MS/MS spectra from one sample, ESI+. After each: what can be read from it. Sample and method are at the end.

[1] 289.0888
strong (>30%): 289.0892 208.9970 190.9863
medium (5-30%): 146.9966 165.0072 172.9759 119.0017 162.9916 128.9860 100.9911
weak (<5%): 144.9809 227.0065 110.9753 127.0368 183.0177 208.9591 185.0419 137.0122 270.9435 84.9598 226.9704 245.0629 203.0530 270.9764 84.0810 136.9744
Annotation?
Ion formula probably C10H18NaO8+. A better scan would help confirm this. RT 2.5 min.

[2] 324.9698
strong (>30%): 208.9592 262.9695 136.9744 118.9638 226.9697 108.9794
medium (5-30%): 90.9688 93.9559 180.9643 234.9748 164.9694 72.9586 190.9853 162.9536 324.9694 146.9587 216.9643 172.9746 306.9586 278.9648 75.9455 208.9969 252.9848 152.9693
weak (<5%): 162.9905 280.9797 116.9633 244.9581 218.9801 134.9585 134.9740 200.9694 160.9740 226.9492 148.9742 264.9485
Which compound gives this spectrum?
Likely inorganic or metal-containing ion. RT 2.5 min.

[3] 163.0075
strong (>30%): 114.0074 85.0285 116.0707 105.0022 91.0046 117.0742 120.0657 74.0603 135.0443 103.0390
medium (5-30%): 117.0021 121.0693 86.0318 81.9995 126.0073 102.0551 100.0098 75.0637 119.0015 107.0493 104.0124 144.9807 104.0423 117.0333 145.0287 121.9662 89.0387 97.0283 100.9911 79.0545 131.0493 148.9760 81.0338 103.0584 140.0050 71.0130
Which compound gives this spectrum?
Neutral losses: CH2O2 to 117.0021. Fragments with one fitting formula: 103.0390 C4H7O3+, 97.0283 C5H5O2+, 89.0387 C7H5+, 85.0285 C4H5O2+, 81.0338 C5H5O+, 71.0130 C3H3O2+. RT 2.5 min.

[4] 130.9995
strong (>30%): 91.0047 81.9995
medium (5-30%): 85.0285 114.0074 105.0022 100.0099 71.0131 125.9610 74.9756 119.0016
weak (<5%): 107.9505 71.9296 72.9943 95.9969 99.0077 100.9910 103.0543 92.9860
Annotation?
Fragments with one fitting formula: 71.0131 C3H3O2+. RT 2.5 min.

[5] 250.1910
strong (>30%): 250.1914 [C14H24N3O+ (precursor)] 105.0336 [C7H5O+ benzoyl] 176.1072 [C11H14NO+ from *CCCCNC(=O)c1ccccc1] 233.1650 [C14H21N2O+ (NH3 lost)]
medium (5-30%): 112.1121 [C7H14N+] 84.0809 [C5H10N+] 206.1176 193.1338 [C11H17N2O+ from *NCCCCNC(=O)c1ccccc1] 134.0601 [C8H8NO+ from *CNC(=O)c1ccccc1]
weak (<5%): 186.0223 85.0285 208.9973 169.0077 72.0813 [C4H10N+] 162.0915 [C10H12NO+ from *CCCNC(=O)c1ccccc1] 140.0050 95.0491 192.0104 122.0597 126.0548 183.0050 205.1336 190.9863 114.0074 143.0103 138.0547 119.0014 177.9565
Identity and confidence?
[M+H]+ of C14H23N3O, probably N-[4-(3-aminopropylamino)butyl]benzamide, NCCCNCCCCNC(=O)c1ccccc1. Likely class: Benzene and substituted derivatives. RT 2.5 min.
Chance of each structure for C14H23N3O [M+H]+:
  0.74 N-[4-(3-aminopropylamino)butyl]benzamide, NCCCNCCCCNC(=O)c1ccccc1
  0.26 something else

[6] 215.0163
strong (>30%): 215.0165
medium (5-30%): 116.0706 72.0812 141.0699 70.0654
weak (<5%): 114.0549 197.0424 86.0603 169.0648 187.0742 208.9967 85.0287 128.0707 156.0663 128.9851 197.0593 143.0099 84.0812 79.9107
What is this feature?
Likely inorganic or metal-containing ion. A better scan would help confirm this. RT 2.5 min.

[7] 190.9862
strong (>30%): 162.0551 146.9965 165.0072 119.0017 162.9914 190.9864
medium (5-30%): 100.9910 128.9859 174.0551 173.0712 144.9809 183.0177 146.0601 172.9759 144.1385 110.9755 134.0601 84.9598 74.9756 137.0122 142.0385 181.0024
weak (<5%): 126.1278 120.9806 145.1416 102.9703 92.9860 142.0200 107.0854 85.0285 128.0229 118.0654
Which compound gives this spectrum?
Probably not a sample metabolite as such: calcium adduct ion, CaC4H7O6+. A better scan would help confirm this. RT 2.5 min.

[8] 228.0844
strong (>30%): 228.0845 [C8H15NNaO5+ (precursor)]
medium (5-30%): 210.0739 [C8H13NNaO4+ (H2O lost)] 170.0520 182.0791 [C7H13NNaO3+ (CH2O2 lost)]
weak (<5%): 111.9683 110.0715 112.0368 [C3H7NNaO2+] 129.9790 97.0285 [C5H5O2+] 179.0387 139.0366 [C5H8NaO3+ (C3H7NO2 lost)] 182.0964 210.0527 161.0466 177.0433 84.0809 [C5H10N+] 132.9788 156.0767 73.0289 [C3H5O2+] 70.9418 71.0495 [C4H7O+] 210.1127 114.9679 136.0756 [C8H10NO+ (H5NaO4 lost)] 72.0527 182.1169 85.0284 107.0360
Best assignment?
Ion formula probably C8H15NNaO5+. RT 2.5 min.

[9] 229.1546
strong (>30%): 229.1549 [C11H21N2O3+ (precursor)]
medium (5-30%): 142.0864 [C7H12NO2+ (C4H9NO lost)] 70.0655 [C4H8N+] 113.9637
weak (<5%): 131.9743 84.0810 [C5H10N+] 124.0757 [C7H10NO+] 134.9738 131.0191 157.0347 114.0552 [C5H8NO2+] 116.9633 170.0814 [C8H12NO3+ (C3H9N lost)] 114.0914 [C6H12NO+] 133.9773 72.9374 167.9742 130.9774 157.9902 183.9692 112.9668 90.9477 116.0705 71.0494 206.9590 211.0743 144.9585 103.0239 219.9662
Identity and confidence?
Ion formula probably C11H21N2O3+. RT 2.6 min.
Chance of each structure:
  0.37 Tmap, CC(C(=O)N1CCCC1C(=O)[O-])[N+](C)(C)C as [M]+
  0.03 C[N+](C)(C)CCC(=O)N1CCCC1C(=O)O as [M]+ (in silico)
  0.60 something else

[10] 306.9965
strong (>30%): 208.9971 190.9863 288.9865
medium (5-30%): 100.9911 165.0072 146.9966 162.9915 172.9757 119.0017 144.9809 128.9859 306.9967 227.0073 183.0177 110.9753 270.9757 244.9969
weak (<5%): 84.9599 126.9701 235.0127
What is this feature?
Probably not a sample metabolite as such: calcium adduct ion, CaC8H11O10+. RT 2.6 min.

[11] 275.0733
strong (>30%): 275.0738 [C9H16NaO8+ (precursor)]
medium (5-30%): 243.0477 [C8H12NaO7+ (CH4O lost)]
weak (<5%): 257.0629 [C9H14NaO7+ (H2O lost)] 229.0652 162.0219 201.0374 [C6H10NaO6+ (C3H6O2 lost)] 185.0428 [C6H10NaO5+ (C3H6O3 lost)] 183.0273 [C6H8NaO5+ (C3H8O3 lost)] 203.0392 114.0551 213.0247 215.0169 [C6H8NaO7+ (C3H8O lost)] 125.0712 113.0211 [C3H6NaO3+] 165.0660 131.0190 231.0348 157.0349 [C3H9O7+] 153.0161 175.0452 116.0168 211.0718 197.0059 229.0190 167.0822 204.9929 103.0242 97.0286 177.0245 193.0022 225.0369 190.9862
Identity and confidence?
Likely formula C9H16O8 ([M+Na]+, ion C9H16NaO8+). RT 2.6 min.

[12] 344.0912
strong (>30%): 344.0915 [C13H18N3O6S+ (precursor)]
medium (5-30%): 326.0804 [C13H16N3O5S+ (H2O lost)] 197.0381 [C8H9N2O2S+] 269.0589 [C11H13N2O4S+ (C2H5NO2 lost)] 225.0695 [C10H13N2O2S+] 280.0748 [C12H14N3O3S+ (CH2O2 + H2O lost)] 241.0642 [C10H13N2O3S+] 153.0659 [C7H9N2O2+] 165.0661 [C8H9N2O2+]
weak (<5%): 298.0853 [C12H16N3O4S+ (CH2O2 lost)] 112.0216 [C5H6NS+] 223.0540 [C10H11N2O2S+] 151.0325 [C7H7N2S+] 137.0711 [C7H9N2O+] 191.0812 [C10H11N2O2+] 179.0636 287.0695 169.0611 167.0816 181.0607 215.0486 192.0891 209.0383 169.0432
What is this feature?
Likely formula C13H17N3O6S ([M+H]+, ion C13H18N3O6S+). RT 2.6 min.

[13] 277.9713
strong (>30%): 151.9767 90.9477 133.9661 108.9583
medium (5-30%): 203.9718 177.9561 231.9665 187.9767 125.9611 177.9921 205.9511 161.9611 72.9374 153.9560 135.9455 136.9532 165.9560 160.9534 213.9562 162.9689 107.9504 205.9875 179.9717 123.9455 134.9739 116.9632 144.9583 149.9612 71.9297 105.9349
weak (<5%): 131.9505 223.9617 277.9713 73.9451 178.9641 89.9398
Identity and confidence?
Likely inorganic or metal-containing ion. RT 2.6 min.

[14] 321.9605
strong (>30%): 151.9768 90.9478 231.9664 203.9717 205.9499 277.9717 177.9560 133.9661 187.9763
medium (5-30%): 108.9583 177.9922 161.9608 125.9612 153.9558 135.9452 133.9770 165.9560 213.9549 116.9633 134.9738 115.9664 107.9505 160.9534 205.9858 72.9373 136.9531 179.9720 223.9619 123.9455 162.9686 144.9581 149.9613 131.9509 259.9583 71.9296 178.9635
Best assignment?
Likely inorganic or metal-containing ion. RT 2.6 min.

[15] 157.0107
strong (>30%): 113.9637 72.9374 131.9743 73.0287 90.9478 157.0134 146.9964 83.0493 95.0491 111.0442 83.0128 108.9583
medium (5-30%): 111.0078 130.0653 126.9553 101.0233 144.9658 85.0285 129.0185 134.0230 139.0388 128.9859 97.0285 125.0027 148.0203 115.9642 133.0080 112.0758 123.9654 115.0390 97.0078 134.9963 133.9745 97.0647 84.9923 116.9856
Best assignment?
Fragments with one fitting formula: 101.0233 C4H5O3+, 85.0285 C4H5O2+, 73.0287 C3H5O2+. RT 2.6 min.

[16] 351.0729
strong (>30%): 351.0724 [C11H20NaO9S+ (precursor)] 189.0193 [C5H10NaO4S+] 287.0735 [C10H16NaO8+ (CH4OS lost)]
medium (5-30%): 125.0209 [C4H6NaO3+] 203.0528 [C6H12NaO6+] 333.0539 185.0424 [C6H10NaO5+] 305.1281
weak (<5%): 334.1552 253.0589 287.1167 146.9968 219.0087 201.0373 [C6H10NaO6+] 235.0487 187.0282 149.0025 163.0178 191.0135 208.9964 116.9856
Identity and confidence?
Ion formula probably C11H20NaO9S+. RT 2.6 min.
Chance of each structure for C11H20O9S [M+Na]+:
  0.11 C[S+]([O-])CCC(OC1OC(CO)C(O)C(O)C1O)C(=O)O (in silico)
  0.89 something else

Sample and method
Organism or sample type: Solanum lycopersicum
Instrument: Q Exactive
Time: 3 days post planting
Material: Seedling
Method: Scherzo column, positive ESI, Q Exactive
Extract: methanol-water (1:1)
Project: Tomato Endophyte Positive Mode
Tags: Tomato, Endophyte
